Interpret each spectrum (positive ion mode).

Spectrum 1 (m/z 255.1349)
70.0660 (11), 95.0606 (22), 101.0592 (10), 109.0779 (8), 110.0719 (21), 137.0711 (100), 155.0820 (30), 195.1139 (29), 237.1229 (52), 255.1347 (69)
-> Best ion formula, uncertain: C12H19N2O4+. This spectrum alone may not be enough to confirm it. RT 0.9 min.
Peaks: 70.0660 C4H8N+ loss of C8H11NO4 | 95.0606 C5H7N2+ loss of C7H12O4 | 101.0592 C5H9O2+ loss of C7H10N2O2 | 137.0711 C7H9N2O+ loss of C5H10O3 | 155.0820 C7H11N2O2+ loss of C5H8O2 | 195.1139 C10H15N2O2+ loss of C2H4O2 | 237.1229 C12H17N2O3+ loss of H2O | 255.1347 C12H19N2O4+ precursor

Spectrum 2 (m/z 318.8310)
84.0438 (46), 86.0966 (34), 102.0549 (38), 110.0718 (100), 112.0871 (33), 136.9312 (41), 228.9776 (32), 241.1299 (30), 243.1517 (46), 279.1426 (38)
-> Small ions: 102.0549 C4H8NO2+, 86.0966 C5H12N+. No formula scored well. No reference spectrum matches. RT 0.9 min.

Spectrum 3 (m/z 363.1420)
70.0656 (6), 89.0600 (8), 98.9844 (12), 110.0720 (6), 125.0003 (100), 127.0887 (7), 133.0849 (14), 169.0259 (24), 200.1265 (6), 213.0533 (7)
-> Tentatively hexaethylene glycol monophosphate, O=P(O)(O)OCCOCCOCCOCCOCCOCCO (C12H27O10P, [M+H]+). Class: Organic phosphoric acids and derivatives. RT 1.6 min.
Chance of each structure for C12H27O10P [M+H]+: hexaethylene glycol monophosphate, O=P(O)(O)OCCOCCOCCOCCOCCOCCO 0.59 | bis[2-[2-(2-hydroxyethoxy)ethoxy]ethyl] hydrogen phosphate, O=P(O)(OCCOCCOCCO)OCCOCCOCCO 0.11 | other 0.30
Peaks: 89.0600 C4H9O2+ | 98.9844 H4O4P+ | 125.0003 C2H6O4P+ | 133.0849 C6H13O3+ | 169.0259 C4H10O5P+ loss of C8H18O5 | 213.0533 C6H14O6P+ loss of C6H14O4

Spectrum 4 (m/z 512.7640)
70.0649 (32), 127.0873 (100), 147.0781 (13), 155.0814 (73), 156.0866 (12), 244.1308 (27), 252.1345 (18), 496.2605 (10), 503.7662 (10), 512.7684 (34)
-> Small ions: 70.0649 C4H8N+. No formula scored well. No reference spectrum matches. RT 1.6 min.

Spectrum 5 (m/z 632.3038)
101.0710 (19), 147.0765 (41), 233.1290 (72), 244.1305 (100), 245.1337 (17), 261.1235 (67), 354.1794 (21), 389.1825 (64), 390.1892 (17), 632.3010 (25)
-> [M+H]+ of C29H41N7O9; a weak lead is Gliadins, NC(=O)CCC(NC(=O)C1CCCN1C(=O)C(CCC(N)=O)NC(=O)C1CCCN1C(=O)C(N)Cc1ccc(O)cc1)C(=O)O or something close to it. RT 1.8 min.
Chance of each structure for C29H41N7O9 [M+H]+: Gliadins, NC(=O)CCC(NC(=O)C1CCCN1C(=O)C(CCC(N)=O)NC(=O)C1CCCN1C(=O)C(N)Cc1ccc(O)cc1)C(=O)O 0.40 | NC(=O)CCC(NC(=O)C1CCCN1)C(=O)NC(Cc1ccc(O)cc1)C(=O)NC(CCC(N)=O)C(=O)N1CCCC1C(=O)O 0.13 | other 0.47
Peaks: 101.0710 C4H9N2O+ | 147.0765 C5H11N2O3+ | 233.1290 C13H17N2O2+ | 261.1235 C14H17N2O3+ | 632.3010 C29H42N7O9+ precursor

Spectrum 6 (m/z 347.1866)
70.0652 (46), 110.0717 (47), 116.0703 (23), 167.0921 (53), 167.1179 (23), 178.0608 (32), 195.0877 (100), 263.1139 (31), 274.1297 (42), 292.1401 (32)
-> Small ions: 116.0703 C5H10NO2+, 70.0652 C4H8N+. No formula scored well. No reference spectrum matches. RT 2.2 min.

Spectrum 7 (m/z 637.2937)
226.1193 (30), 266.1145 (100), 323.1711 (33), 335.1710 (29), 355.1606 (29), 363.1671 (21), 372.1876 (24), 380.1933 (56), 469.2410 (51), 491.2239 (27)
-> Formula candidates: C26H45N4O14+ 0.09. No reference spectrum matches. RT 2.2 min.

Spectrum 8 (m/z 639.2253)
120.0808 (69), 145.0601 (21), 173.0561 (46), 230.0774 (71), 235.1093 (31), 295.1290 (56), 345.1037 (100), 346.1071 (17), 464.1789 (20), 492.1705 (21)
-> Best ion formula, uncertain: C26H35N6O13+. RT 2.3 min.
Chance of each structure for C26H34N6O13 [M+H]+: NC(=O)CC(NC(=O)C(N)CC(=O)O)C(=O)NC(CC(=O)O)C(=O)NC(Cc1ccccc1)C(=O)NC(CCC(=O)O)C(=O)O (in silico) 0.12 | other 0.88
Peaks: 120.0808 C8H10N+ | 145.0601 C5H9N2O3+ | 230.0774 C8H12N3O5+ | 235.1093 C12H15N2O3+

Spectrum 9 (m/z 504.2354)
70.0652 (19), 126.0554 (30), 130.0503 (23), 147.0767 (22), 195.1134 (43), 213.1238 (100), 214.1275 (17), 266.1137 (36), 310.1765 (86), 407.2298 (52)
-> Small ions: 130.0503 C5H8NO3+, 70.0652 C4H8N+. No formula scored well. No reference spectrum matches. RT 2.4 min.

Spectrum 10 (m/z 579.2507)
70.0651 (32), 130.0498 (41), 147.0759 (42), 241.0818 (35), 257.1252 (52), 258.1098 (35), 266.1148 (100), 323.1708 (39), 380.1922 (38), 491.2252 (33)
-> Small ions: 147.0759 C5H11N2O3+, 130.0498 C5H8NO3+, 70.0651 C4H8N+. No formula scored well. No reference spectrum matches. RT 2.4 min.

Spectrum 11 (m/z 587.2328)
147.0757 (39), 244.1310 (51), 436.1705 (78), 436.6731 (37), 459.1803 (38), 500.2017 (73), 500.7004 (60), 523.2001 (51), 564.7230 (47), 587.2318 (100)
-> Small ions: 147.0757 C5H11N2O3+. No formula scored well. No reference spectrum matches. RT 2.4 min.

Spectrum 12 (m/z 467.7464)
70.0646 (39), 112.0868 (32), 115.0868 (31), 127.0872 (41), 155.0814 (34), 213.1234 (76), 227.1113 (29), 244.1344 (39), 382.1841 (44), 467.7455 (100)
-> Small ions: 115.0868 C5H11N2O+, 70.0646 C4H8N+. No formula scored well. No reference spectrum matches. RT 2.4 min.

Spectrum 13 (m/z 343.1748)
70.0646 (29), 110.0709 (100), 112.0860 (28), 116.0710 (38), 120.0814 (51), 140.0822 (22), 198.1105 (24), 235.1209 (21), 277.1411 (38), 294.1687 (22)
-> Small ions: 120.0814 C8H10N+, 116.0710 C5H10NO2+, 110.0709 C5H8N3+, 70.0646 C4H8N+. No formula scored well. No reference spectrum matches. RT 2.6 min.

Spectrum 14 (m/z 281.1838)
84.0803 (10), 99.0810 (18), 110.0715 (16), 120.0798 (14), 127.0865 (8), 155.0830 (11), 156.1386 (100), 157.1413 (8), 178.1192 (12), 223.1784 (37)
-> Small ions: 84.0803 C5H10N+. No formula scored well. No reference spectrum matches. RT 2.6 min.

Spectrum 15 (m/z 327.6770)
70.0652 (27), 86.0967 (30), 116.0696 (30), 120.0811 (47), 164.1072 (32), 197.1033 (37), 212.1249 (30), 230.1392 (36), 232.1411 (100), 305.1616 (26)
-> Small ions: 120.0811 C8H10N+, 116.0696 C5H10NO2+, 86.0967 C5H12N+, 70.0652 C4H8N+. No formula scored well. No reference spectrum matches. RT 2.8 min.

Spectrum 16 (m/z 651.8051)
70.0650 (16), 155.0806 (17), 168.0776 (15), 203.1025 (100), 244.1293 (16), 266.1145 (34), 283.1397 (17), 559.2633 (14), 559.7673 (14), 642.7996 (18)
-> Small ions: 70.0650 C4H8N+. No formula scored well. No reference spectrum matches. RT 2.8 min.

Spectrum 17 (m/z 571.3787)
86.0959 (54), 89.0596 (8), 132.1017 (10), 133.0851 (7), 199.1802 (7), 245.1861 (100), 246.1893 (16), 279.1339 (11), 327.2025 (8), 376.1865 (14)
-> Small ions: 89.0596 C4H9O2+, 86.0959 C5H12N+. No formula scored well. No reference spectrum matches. RT 2.9 min.

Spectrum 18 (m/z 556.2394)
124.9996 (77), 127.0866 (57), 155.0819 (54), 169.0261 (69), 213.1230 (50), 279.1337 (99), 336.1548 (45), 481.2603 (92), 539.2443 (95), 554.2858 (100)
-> Likely formula C27H33N5O8 ([M+H]+, ion C27H34N5O8+). Class: Polypeptides. A better scan would help confirm this. RT 3.0 min.
Chance of each structure for C27H33N5O8 [M+H]+: NCC(=O)NC(Cc1ccc(O)cc1)C(=O)NCC(=O)N1CCCC1C(=O)NC(Cc1ccc(O)cc1)C(=O)O (in silico) 0.17 | other 0.83
Peaks: 127.0866 C6H11N2O+ | 155.0819 C7H11N2O2+ | 213.1230 C10H17N2O3+ | 279.1337 C14H19N2O4+ | 336.1548 C16H22N3O5+

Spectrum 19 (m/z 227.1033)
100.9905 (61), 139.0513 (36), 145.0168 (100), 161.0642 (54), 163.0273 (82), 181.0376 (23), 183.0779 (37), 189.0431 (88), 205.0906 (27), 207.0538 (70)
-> Formula candidates: C10H15N2O4+ 0.10. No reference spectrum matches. RT 3.2 min.

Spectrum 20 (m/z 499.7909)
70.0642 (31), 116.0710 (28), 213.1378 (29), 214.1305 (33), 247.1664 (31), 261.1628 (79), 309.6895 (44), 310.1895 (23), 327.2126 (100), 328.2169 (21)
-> Small ions: 116.0710 C5H10NO2+, 70.0642 C4H8N+. No formula scored well. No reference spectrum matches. RT 3.2 min.

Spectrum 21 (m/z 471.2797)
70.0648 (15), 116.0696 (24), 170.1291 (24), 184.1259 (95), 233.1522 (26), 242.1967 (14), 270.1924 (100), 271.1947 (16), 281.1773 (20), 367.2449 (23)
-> Small ions: 116.0696 C5H10NO2+, 70.0648 C4H8N+. No formula scored well. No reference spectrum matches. RT 3.2 min.

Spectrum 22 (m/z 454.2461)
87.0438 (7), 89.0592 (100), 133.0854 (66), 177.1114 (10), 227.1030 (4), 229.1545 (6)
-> Small ions: 89.0592 C4H9O2+, 87.0438 C4H7O2+. No formula scored well. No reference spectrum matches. RT 3.3 min.

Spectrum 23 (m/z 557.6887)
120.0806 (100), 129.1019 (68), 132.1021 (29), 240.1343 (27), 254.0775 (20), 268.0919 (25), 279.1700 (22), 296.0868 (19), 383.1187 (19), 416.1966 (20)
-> Small ions: 120.0806 C8H10N+. No formula scored well. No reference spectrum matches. RT 3.4 min.

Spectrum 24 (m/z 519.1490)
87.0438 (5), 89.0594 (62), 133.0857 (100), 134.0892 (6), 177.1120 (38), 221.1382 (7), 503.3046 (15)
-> Likely formula C23H28O12 ([M+Na]+, ion C23H28NaO12+). Class: Tannins. RT 3.4 min.
Chance of each structure for C23H28O12 [M+Na]+: COc1cc(CO)ccc1OC1OC(COC(=O)c2cc(OC)c(O)c(OC)c2)C(O)C(O)C1O 0.18 | COc1cc(C(=O)OCC2OC(Oc3ccc(CCO)cc3O)C(O)C(O)C2O)cc(OC)c1O 0.11 | COc1cc(C(=O)OCC2OC(Oc3cc(CCO)ccc3O)C(O)C(O)C2O)cc(OC)c1O 0.04 | COc1cc(C(=O)OCC2OC(OCCc3ccc(O)c(O)c3)C(O)C(O)C2O)cc(OC)c1O 0.04 | other 0.63
Peaks: 87.0438 C4H7O2+ | 89.0594 C4H9O2+ | 133.0857 C6H13O3+ | 177.1120 C8H17O4+ | 221.1382 C10H21O5+

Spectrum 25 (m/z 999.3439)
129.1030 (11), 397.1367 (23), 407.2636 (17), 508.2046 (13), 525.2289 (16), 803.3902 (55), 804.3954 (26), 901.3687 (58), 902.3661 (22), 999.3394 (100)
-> Neutral losses: H3PO4 to 901.3687. Small ions: 129.1030 C6H13N2O+. No formula scored well. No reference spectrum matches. RT 3.4 min.

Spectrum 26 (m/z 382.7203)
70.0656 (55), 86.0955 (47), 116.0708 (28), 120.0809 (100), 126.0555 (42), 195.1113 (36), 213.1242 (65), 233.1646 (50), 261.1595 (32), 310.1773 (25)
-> Small ions: 120.0809 C8H10N+, 116.0708 C5H10NO2+, 86.0955 C5H12N+, 70.0656 C4H8N+. No formula scored well. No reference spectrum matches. RT 3.5 min.

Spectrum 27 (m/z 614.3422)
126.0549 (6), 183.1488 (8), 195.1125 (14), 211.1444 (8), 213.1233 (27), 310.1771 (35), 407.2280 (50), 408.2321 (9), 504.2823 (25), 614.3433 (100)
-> No formula scored well. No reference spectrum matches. RT 3.6 min.

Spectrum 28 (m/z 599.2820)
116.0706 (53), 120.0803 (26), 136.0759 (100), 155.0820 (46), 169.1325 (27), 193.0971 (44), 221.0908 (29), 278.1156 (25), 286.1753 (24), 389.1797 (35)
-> Small ions: 116.0706 C5H10NO2+. No formula scored well. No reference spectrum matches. RT 3.6 min.

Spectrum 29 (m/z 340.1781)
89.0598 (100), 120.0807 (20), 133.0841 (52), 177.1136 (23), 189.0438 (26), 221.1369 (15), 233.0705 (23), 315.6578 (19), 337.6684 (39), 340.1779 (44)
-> Small ions: 120.0807 C8H10N+, 89.0598 C4H9O2+. No formula scored well. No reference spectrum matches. RT 3.6 min.

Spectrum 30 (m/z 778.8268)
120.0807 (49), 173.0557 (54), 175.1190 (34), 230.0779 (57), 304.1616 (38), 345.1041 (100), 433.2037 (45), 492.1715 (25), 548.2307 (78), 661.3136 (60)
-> Small ions: 120.0807 C8H10N+. No formula scored well. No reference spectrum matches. RT 3.7 min.

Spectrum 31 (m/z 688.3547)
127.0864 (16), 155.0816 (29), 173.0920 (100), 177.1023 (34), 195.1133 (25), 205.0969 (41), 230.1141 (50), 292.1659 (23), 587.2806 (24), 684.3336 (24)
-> No formula scored well. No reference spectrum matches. RT 3.8 min.

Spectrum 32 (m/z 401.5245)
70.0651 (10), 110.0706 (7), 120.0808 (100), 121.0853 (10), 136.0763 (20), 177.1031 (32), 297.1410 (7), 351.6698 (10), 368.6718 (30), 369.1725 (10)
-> Small ions: 120.0808 C8H10N+, 70.0651 C4H8N+. No formula scored well. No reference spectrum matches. RT 3.8 min.

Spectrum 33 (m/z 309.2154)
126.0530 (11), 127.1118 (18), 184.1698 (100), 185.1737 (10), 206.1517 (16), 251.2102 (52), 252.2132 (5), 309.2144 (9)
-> Tentatively carboxymethyl-dimethyl-[3-(octanoylamino)propyl]azanium, CCCCCCCC(=O)NCCC[N+](C)(C)CC(=O)[O-] (C15H30N2O3, [M+Na]+). Class: Carboxylic acids and derivatives. RT 3.8 min.
Chance of each structure for C15H30N2O3 [M+Na]+: carboxymethyl-dimethyl-[3-(octanoylamino)propyl]azanium, CCCCCCCC(=O)NCCC[N+](C)(C)CC(=O)[O-] 0.70 | other 0.30
Peaks: 126.0530 C4H9NNaO2+ loss of C11H21NO | 127.1118 C8H15O+ loss of C7H15N2NaO2 | 184.1698 C11H22NO+ loss of C4H8NNaO2 | 206.1517 C11H21NNaO+ loss of C4H9NO2 | 309.2144 C15H30N2NaO3+ precursor

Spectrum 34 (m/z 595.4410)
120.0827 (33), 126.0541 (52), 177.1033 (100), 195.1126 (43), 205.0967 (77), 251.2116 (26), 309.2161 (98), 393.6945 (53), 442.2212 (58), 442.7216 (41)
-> Tentatively carboxymethyl-dimethyl-[3-(octanoylamino)propyl]azanium, CCCCCCCC(=O)NCCC[N+](C)(C)CC(=O)[O-] (C15H30N2O3, [2M+Na]+). Class: Carboxylic acids and derivatives. This ion alone may not settle the call. RT 3.8 min.
Peaks: 177.1033 C10H13N2O+ | 195.1126 C10H15N2O2+ | 205.0967 C11H13N2O2+

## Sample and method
Sample origin: Homo sapiens
Acquired on: maXis
Preparation in this study: Saliva extracted with standard methanol extraction; C18 reversed-phase UHPLC, Bruker maXis Impact, positive mode LC-MS/MS, 12 min gradient.
Study design: Saliva from ten healthy volunteers was collected at nine time points over a day, with some time points taken before and after tooth brushing. The study profiles saliva metabolite variation over time and with brushing.
Time: time point 2
Treatment: after tooth brushing
Material: saliva
Method: Vials
Extract: methanol
Title: SEED - Saliva Metabolomics
MassIVE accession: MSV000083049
